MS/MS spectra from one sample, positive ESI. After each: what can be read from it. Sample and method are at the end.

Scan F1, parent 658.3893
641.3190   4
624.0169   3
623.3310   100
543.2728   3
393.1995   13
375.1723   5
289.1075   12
Composition C37H56NO9+; not identified further. A better scan would help confirm this. Much of the strong signal is not assigned to this ion. tR 18.6 min.

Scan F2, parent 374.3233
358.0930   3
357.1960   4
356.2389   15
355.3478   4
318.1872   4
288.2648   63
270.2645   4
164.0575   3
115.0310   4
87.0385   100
Best ion formula, uncertain: C21H44NO4+. A better scan would help confirm this. Much of the strong signal is not assigned to this ion. tR 17.9 min.

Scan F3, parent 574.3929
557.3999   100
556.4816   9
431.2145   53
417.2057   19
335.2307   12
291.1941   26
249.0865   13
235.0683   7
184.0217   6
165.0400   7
Best ion formula, uncertain: C30H56NO9+. A better scan would help confirm this. Much of the strong signal is not assigned to this ion. tR 17.6 min.

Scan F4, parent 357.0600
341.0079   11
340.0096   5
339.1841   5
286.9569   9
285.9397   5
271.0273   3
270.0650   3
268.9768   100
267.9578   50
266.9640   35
Reads as inorganic or metal-containing ion. A better scan would help confirm this. (p = 0.78). tR 19.7 min.

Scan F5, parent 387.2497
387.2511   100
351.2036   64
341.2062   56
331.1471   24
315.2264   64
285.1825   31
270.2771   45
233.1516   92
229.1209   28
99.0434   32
Likely formula C24H34O4 ([M+H]+, ion C24H35O4+). tR 18.9 min.

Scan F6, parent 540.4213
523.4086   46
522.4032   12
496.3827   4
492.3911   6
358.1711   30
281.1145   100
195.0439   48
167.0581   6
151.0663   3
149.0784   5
Best ion formula, uncertain: C31H58NO6+. tR 20.6 min.

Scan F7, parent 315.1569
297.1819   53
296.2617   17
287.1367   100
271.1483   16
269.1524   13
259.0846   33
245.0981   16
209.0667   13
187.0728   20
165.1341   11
Best ion formula, uncertain: C19H23O4+. A better scan would help confirm this. tR 17.7 min.

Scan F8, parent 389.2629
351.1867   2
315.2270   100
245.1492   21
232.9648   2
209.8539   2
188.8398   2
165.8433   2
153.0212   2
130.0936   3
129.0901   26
Low-mass fragments fit 129.0901 C7H13O2+. Candidate ion formulas, none certain: C22H38NaO4+, score 0.16. tR 18.2 min.

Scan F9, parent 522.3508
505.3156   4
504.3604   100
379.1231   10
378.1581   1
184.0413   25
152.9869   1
Composition C26H53NO7P+; not identified further. A better scan would help confirm this. Much of the strong signal is not assigned to this ion. tR 18.5 min.

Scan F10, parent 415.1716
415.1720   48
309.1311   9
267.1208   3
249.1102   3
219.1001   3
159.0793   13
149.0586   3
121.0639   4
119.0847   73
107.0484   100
Composition C23H27O7+; not identified further. A better scan would help confirm this. (p = 0.94). tR 19.5 min.
Peak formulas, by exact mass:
- 107.0484 = C7H7O+
- 119.0847 = C9H11+
- 121.0639 = C8H9O+
- 159.0793 = C11H11O+
- 309.1311 = C16H21O6+
- 415.1720 = C23H27O7+ precursor

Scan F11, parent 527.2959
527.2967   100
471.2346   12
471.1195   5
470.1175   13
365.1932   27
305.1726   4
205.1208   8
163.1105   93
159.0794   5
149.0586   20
Likely formula C31H42O7 ([M+H]+, ion C31H43O7+). (p = 0.85). tR 19.4 min.
Peak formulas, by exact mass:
- 149.0586 = C9H9O2+
- 159.0794 = C11H11O+
- 163.1105 = C11H15O+
- 205.1208 = C13H17O2+
- 305.1726 = C18H25O4+
- 365.1932 = C20H29O6+
- 471.2346 = C27H35O7+ (C4H8 lost)
- 527.2967 = C31H43O7+ precursor
Chance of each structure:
- CC(C)(C)c1cc(CCC(=O)OCC2(COC(=O)CCc3ccc(O)c(C(C)(C)C)c3)COC2)ccc1O as [M+H]+ (in silico) (0.17)
- CC(C)(C)c1cc(CCC(=O)OCC(CO)(CO)COC(=O)CCc2ccc(O)c(C(C)(C)C)c2)ccc1O as [M+H-H2O]+ (0.10)
- other (0.73)

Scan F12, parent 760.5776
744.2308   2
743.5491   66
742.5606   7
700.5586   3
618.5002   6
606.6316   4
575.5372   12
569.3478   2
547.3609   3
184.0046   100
Best ion formula, uncertain: C42H83NO8P+. A better scan would help confirm this. tR 18.8 min.

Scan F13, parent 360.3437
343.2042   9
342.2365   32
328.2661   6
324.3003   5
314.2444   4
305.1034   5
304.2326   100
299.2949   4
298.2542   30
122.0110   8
Best ion formula, uncertain: C21H46NO3+. A better scan would help confirm this. tR 18.8 min.

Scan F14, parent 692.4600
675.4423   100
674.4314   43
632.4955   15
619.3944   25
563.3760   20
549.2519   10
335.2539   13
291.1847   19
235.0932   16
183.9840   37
Best ion formula, uncertain: C41H62N3O6+. A better scan would help confirm this. tR 19.9 min.

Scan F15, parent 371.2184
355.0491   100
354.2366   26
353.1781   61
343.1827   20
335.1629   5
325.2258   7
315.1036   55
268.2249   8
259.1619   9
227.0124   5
Best ion formula, uncertain: C23H31O4+. A better scan would help confirm this. Much of the strong signal is not assigned to this ion. tR 17.8 min.

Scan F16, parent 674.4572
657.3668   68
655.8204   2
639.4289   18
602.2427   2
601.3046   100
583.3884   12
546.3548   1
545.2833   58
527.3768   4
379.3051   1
Best ion formula, uncertain: C39H64NO8+. A better scan would help confirm this. Much of the strong signal is not assigned to this ion. tR 19.4 min.

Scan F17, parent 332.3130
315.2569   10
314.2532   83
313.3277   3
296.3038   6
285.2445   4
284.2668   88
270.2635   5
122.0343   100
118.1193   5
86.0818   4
Best ion formula, uncertain: C19H42NO3+. A better scan would help confirm this. tR 19.5 min.

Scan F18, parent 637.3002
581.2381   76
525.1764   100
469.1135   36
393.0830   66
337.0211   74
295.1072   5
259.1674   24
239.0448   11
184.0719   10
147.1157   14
Likely formula C33H50O8P2 ([M+H]+, ion C33H51O8P2+). (p = 0.75). tR 20.1 min.
Peak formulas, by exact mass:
- 147.1157 = C11H15+
- 239.0448 = C11H12O4P+
- 259.1674 = C17H23O2+
- 295.1072 = C15H20O4P+
- 337.0211 = C11H15O8P2+
- 393.0830 = C15H23O8P2+
- 469.1135 = C21H27O8P2+
- 525.1764 = C25H35O8P2+
- 581.2381 = C29H43O8P2+ (C4H8 lost)
Chance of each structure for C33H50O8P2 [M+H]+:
- CC(C)(C)c1ccc(OP2(=O)OCC3(CO2)COP(=O)(Oc2ccc(C(C)(C)C)cc2C(C)(C)C)OC3)c(C(C)(C)C)c1 (0.57)
- other (0.43)

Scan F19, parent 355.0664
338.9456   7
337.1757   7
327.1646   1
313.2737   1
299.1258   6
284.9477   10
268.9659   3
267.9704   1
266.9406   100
Reads as siloxane background ion. A better scan would help confirm this. (p = 0.93). tR 19.6 min.

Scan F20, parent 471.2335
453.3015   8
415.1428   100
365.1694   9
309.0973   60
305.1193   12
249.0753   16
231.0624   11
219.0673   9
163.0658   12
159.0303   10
Composition C27H35O7+; not identified further. A better scan would help confirm this. Much of the strong signal is not assigned to this ion. tR 19.5 min.

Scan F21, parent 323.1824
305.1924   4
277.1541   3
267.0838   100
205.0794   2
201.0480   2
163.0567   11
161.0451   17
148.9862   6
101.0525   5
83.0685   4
Best ion formula, uncertain: C18H27O5+. A better scan would help confirm this. Much of the strong signal is not assigned to this ion. tR 19.5 min.

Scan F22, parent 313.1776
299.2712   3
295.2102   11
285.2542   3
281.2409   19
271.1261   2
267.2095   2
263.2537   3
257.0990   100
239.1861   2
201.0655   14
Best ion formula, uncertain: C20H25O3+. A better scan would help confirm this. Much of the strong signal is not assigned to this ion. tR 20.7 min.

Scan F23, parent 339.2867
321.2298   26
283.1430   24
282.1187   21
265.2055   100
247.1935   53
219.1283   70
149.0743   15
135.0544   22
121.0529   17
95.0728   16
Composition C21H39O3+; not identified further. A better scan would help confirm this. Much of the strong signal is not assigned to this ion. tR 18.2 min.

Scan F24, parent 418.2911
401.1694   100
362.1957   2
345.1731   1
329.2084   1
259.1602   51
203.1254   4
Best ion formula, uncertain: C25H40NO4+. A better scan would help confirm this. Much of the strong signal is not assigned to this ion. tR 19.8 min.

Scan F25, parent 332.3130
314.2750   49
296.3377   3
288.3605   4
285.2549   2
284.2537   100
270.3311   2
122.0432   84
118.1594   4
Best ion formula, uncertain: C19H42NO3+. A better scan would help confirm this. tR 17.4 min.

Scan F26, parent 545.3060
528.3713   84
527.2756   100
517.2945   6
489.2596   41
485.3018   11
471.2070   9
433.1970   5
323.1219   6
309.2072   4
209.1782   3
Best ion formula, uncertain: C31H45O8+. This ion alone may not settle the call. Much of the strong signal is not assigned to this ion. tR 19.5 min.

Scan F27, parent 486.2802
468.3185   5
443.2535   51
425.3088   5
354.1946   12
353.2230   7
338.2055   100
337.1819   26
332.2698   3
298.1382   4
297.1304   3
Best ion formula, uncertain: C28H40NO6+. A better scan would help confirm this. (p = 0.74). tR 20.5 min.
Peak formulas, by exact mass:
- 338.2055 = C19H30O5+•
- 353.2230 = C27H29+
- 354.1946 = C26H26O+•

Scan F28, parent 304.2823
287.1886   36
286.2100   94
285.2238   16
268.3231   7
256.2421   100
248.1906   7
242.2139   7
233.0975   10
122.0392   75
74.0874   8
Best ion formula, uncertain: C17H38NO3+. A better scan would help confirm this. tR 18.0 min.

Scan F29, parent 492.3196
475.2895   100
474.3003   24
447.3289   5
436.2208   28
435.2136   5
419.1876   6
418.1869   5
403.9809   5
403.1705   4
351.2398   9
Best ion formula, uncertain: C28H47NO4P+. This ion alone may not settle the call. tR 18.1 min.

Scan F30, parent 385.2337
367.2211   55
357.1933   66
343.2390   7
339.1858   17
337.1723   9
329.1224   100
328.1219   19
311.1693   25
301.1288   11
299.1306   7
Best ion formula, uncertain: C24H33O4+. A better scan would help confirm this. Much of the strong signal is not assigned to this ion. tR 20.2 min.

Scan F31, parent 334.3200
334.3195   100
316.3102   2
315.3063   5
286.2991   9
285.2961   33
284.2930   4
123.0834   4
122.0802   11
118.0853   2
Low-mass fragments fit 122.0802 C4H12NO3+, 118.0853 C5H12NO2+. tR 17.5 min.

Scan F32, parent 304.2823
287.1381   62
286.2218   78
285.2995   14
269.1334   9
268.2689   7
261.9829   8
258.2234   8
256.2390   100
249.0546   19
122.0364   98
Best ion formula, uncertain: C17H38NO3+. A better scan would help confirm this. tR 20.5 min.

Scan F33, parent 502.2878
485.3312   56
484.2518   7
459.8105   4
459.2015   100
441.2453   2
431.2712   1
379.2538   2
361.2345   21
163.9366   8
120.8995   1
Best ion formula, uncertain: C23H46NNaO7P+. A better scan would help confirm this. Much of the strong signal is not assigned to this ion. tR 18.2 min.

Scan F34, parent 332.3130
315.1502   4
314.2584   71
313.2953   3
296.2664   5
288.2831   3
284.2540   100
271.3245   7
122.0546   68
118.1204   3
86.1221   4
Composition C19H42NO3+; not identified further. A better scan would help confirm this. tR 18.5 min.

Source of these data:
Source: Homo sapiens
Mass spectrometer: LTQ Orbitrap Velos
Preparation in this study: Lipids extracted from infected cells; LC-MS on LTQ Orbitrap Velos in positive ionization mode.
Strain: 2B4
Time: 60 h post-infection
Material: cells
Treatment: mock infection
Dose: MOI 5
Method: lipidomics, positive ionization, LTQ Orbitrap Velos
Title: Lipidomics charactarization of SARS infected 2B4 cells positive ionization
Tags: proteomics
MassIVE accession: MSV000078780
